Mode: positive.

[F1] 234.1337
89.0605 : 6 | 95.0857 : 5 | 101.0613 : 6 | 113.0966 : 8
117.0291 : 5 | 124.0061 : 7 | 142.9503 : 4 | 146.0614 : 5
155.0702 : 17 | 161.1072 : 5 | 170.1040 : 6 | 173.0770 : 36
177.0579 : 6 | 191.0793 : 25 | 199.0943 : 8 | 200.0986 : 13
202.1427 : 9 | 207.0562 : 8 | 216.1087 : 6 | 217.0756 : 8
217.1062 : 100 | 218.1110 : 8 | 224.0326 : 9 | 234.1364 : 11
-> Ion C10H20NO5+, likely [M+H]+ of C10H19NO5; structure open. Estimated probability 0.72. Observed at 2.8 min.
Structure candidates, most likely first: Lactone G (AA-DEG), O=C1CCCCC(=O)OCCOCCO1 as [M+NH4]+ 0.14; Hopantenic acid, CC(C)(CO)C(O)C(=O)NCCCC(=O)O as [M+H]+ 0.09; something else 0.77
Annotated peaks: 89.0605 C4H9O2+; 95.0857 C7H11+; 113.0966 C7H13O+; 155.0702 C8H11O3+ loss of C2H9NO2; 217.1062 C10H17O5+ loss of NH3

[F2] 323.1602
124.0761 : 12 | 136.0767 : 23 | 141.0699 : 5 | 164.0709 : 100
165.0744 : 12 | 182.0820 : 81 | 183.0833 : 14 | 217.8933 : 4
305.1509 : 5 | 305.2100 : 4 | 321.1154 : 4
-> Tentative composition C16H23N2O5+. This spectrum alone may not be enough to confirm it. Observed at 2.8 min.

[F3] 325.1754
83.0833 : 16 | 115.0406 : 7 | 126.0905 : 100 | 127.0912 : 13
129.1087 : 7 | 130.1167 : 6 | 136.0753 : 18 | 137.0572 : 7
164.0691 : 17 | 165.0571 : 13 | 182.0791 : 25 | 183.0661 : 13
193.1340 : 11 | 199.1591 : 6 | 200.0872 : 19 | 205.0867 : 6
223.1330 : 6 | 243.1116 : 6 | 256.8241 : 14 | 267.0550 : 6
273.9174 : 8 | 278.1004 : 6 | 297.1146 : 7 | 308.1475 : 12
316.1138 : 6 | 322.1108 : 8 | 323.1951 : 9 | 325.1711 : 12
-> Tentative composition C16H25N2O5+. This spectrum alone may not be enough to confirm it. Estimated probability 0.70. Observed at 2.8 min.
Annotated peaks: 126.0905 C7H12NO+; 136.0753 C8H10NO+; 165.0571 C12H7N+•; 193.1340 C11H17N2O+; 223.1330 C13H19O3+; 243.1116 C14H15N2O2+ loss of C2H10O3

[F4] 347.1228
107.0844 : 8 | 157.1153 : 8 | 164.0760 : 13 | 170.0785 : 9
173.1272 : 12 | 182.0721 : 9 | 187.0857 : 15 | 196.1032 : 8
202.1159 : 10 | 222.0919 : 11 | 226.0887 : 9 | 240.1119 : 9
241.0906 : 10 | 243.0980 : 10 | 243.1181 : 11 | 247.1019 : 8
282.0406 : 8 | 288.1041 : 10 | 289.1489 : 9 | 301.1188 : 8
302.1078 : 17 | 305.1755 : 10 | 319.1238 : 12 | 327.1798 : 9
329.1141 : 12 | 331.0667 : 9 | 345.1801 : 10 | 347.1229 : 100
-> Tentative composition C17H19N2O6+. This spectrum alone may not be enough to confirm it. Observed at 2.8 min.

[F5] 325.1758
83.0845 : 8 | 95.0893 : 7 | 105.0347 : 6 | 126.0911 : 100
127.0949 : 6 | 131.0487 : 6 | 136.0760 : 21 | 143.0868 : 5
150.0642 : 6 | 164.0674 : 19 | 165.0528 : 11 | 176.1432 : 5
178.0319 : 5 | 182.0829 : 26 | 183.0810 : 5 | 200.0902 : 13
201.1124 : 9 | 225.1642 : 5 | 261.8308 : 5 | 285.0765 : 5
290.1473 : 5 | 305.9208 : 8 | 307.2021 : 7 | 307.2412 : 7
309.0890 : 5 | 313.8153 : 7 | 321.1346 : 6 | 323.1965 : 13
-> Tentative composition C16H25N2O5+. This spectrum alone may not be enough to confirm it. Estimated probability 0.71. Observed at 2.9 min.
Annotated peaks: 83.0845 C6H11+; 126.0911 C7H12NO+; 131.0487 C9H7O+; 136.0760 C8H10NO+; 176.1432 C12H18N+; 183.0810 C13H11O+; 201.1124 C10H17O4+

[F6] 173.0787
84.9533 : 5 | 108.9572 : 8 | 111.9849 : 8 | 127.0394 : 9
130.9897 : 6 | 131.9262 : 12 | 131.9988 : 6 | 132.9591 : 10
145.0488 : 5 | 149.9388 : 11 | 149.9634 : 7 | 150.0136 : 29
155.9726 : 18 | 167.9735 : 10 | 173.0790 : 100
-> Tentative composition C6H14NaO4+. This ion alone may not settle the call. Observed at 2.9 min.

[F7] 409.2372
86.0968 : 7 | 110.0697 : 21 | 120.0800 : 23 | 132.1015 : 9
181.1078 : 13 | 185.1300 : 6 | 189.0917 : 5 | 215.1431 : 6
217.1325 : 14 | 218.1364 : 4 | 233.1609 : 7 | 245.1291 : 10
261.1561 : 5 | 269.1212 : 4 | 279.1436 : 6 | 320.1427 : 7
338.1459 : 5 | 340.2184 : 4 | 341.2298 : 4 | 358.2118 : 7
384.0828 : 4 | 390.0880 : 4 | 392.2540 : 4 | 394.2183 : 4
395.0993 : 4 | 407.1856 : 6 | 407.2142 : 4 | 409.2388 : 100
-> Fragments with one fitting formula: 132.1015 C6H14NO2+, 86.0968 C5H12N+. Possible markers: 86.0968 (leucine or isoleucine immonium). Observed at 3.0 min.

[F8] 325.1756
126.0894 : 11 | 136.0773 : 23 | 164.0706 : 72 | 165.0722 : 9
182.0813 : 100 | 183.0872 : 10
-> Tentative composition C16H25N2O5+. This spectrum alone may not be enough to confirm it. Estimated probability 0.72. Observed at 3.1 min.
Annotated peaks: 164.0706 C9H10NO2+; 182.0813 C9H12NO3+

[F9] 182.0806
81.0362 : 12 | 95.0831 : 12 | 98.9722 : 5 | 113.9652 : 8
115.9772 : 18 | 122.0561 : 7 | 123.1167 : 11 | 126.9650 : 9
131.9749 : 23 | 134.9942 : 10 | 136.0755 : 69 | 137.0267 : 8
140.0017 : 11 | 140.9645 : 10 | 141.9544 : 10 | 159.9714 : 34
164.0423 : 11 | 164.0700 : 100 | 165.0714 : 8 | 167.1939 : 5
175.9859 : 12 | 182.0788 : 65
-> Losses from the precursor: H2O to 164.0700, CH2O2 to 136.0755. Fragments with one fitting formula: 136.0755 C8H10NO+. Possible markers: 136.0755 (tyrosine immonium). Observed at 3.1 min.

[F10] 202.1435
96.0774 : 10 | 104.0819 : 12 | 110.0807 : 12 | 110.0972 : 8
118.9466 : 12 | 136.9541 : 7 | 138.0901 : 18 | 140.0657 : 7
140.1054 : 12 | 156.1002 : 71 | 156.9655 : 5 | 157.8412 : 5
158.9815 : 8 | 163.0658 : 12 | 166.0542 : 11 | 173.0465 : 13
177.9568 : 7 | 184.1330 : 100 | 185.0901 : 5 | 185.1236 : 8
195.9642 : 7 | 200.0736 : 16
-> Tentative composition C10H20NO3+. This spectrum alone may not be enough to confirm it. Observed at 3.1 min.

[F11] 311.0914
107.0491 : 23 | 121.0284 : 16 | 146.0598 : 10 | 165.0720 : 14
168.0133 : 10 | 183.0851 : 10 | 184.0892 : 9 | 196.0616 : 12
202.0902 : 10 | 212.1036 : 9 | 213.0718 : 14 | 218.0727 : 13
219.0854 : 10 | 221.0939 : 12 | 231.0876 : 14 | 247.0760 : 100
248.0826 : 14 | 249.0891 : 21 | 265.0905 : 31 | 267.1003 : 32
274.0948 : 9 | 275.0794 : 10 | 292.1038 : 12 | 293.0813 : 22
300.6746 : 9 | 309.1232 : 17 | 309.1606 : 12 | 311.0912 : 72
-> Ion formula C18H15O5+; adduct and structure open. Observed at 3.1 min.

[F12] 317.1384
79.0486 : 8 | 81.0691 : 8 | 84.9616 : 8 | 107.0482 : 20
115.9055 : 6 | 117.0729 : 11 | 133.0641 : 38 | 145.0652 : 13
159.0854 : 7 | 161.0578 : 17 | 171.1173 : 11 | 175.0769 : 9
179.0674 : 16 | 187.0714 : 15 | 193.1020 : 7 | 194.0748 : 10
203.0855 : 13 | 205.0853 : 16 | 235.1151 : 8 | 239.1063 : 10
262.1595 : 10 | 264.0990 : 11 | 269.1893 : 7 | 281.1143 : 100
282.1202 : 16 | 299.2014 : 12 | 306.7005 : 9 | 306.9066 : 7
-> Ion C18H21O5+, likely [M+H]+ of C18H20O5; structure open. Observed at 3.2 min.

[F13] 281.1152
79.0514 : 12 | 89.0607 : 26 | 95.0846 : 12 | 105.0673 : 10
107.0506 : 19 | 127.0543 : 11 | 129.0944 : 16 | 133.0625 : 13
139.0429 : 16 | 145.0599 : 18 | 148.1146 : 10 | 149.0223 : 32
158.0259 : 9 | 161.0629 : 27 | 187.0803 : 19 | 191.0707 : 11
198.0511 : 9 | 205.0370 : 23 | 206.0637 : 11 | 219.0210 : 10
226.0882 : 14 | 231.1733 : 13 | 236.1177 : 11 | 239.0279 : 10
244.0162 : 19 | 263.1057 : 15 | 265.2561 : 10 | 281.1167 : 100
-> Losses from the precursor: H2O to 263.1057. Fragments with one fitting formula: 127.0543 C10H7+. Observed at 3.2 min.

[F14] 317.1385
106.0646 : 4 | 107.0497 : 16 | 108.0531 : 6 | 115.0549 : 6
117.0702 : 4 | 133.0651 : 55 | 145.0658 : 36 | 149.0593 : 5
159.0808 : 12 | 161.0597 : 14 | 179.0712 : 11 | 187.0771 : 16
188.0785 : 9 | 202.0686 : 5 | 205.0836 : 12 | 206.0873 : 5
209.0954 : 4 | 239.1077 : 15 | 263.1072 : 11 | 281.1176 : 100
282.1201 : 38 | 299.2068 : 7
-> Ion C18H21O5+, likely [M+H]+ of C18H20O5; structure open. A better scan would help confirm this. Estimated probability 0.76. Observed at 3.2 min.
Annotated peaks: 107.0497 C7H7O+; 115.0549 C9H7+; 117.0702 C9H9+; 133.0651 C9H9O+; 149.0593 C9H9O2+; 159.0808 C11H11O+; 161.0597 C10H9O2+; 209.0954 C15H13O+; 263.1072 C18H15O2+ loss of 3 H2O; 281.1176 C18H17O3+ loss of 2 H2O

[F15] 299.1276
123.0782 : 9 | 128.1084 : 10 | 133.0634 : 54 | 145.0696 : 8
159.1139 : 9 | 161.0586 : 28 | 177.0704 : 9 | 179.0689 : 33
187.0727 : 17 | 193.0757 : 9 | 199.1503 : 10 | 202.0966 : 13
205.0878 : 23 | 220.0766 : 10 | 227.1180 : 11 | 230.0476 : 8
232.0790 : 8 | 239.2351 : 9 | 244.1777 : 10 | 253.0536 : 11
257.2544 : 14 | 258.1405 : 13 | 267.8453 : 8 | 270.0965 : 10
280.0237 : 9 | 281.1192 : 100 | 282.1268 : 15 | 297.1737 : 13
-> Ion formula C18H19O4+; adduct and structure open. Observed at 3.2 min.

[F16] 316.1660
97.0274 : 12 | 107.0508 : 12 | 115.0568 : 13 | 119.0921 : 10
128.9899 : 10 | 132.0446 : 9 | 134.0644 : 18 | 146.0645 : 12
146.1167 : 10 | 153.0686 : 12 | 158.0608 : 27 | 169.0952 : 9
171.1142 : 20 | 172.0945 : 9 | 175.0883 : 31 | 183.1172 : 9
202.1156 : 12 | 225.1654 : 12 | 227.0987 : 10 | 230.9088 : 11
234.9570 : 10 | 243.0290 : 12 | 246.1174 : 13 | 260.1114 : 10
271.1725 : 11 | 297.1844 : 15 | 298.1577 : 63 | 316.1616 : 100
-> No confident match or formula. Observed at 3.3 min.

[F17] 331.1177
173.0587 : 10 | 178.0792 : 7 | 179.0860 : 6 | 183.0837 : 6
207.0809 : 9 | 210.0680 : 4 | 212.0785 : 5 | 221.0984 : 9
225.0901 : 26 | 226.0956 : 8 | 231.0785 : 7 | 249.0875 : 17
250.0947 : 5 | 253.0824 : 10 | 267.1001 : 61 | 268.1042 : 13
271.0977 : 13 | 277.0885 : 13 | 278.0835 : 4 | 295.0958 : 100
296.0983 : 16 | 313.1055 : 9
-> Ion formula C18H19O6+; adduct and structure open. A better scan would help confirm this. Observed at 3.4 min.

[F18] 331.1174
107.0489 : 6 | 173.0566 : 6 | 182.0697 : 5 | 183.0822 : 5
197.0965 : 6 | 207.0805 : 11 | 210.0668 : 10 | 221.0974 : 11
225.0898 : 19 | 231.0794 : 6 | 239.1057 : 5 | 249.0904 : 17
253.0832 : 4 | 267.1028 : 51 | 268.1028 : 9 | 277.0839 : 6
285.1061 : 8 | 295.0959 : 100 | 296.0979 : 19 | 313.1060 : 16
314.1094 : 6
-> Ion C18H19O6+, likely [M+H]+ of C18H18O6; structure open. Estimated probability 0.88. Observed at 3.4 min.
Structure candidates for C18H18O6 [M+H]+, most likely first: O=C(O)CCc1ccc(O)c(-c2cc(CCC(=O)O)ccc2O)c1 0.26; O=C(O)CCc1ccc(Oc2cc(CCC(=O)O)ccc2O)cc1 0.08; something else 0.66
Annotated peaks: 107.0489 C7H7O+; 197.0965 C14H13O+; 207.0805 C15H11O+; 210.0668 C14H10O2+•; 231.0794 C17H11O+; 239.1057 C16H15O2+ loss of C2H4O4; 249.0904 C17H13O2+ loss of CH6O4; 295.0959 C18H15O4+ loss of 2 H2O; 313.1060 C18H17O5+ loss of H2O

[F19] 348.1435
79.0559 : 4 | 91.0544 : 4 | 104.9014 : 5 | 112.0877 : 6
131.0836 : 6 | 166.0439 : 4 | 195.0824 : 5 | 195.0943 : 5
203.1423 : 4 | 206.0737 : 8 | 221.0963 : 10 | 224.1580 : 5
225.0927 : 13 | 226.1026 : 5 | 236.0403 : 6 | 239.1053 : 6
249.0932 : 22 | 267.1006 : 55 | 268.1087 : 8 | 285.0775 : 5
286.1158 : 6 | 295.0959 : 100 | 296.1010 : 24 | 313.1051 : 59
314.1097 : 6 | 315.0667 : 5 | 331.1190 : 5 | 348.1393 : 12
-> Ion formula C18H22NO6+; adduct and structure open. A better scan would help confirm this. Estimated probability 0.92. Observed at 3.4 min.
Annotated peaks: 91.0544 C7H7+; 203.1423 C14H19O+; 221.0963 C16H13O+; 267.1006 C17H15O3+ loss of CH7NO3; 295.0959 C18H15O4+ loss of 2 H2O + NH3

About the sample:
Organism: Mus musculus
Mass spectrometer: Bruker impact HD (Q-TOF)
Study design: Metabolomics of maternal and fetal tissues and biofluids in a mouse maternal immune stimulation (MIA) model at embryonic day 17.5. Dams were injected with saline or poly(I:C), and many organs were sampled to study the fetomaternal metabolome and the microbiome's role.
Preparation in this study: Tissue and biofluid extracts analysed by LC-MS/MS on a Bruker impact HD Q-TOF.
Sample metadata: time: embryonic day 17.5
Study: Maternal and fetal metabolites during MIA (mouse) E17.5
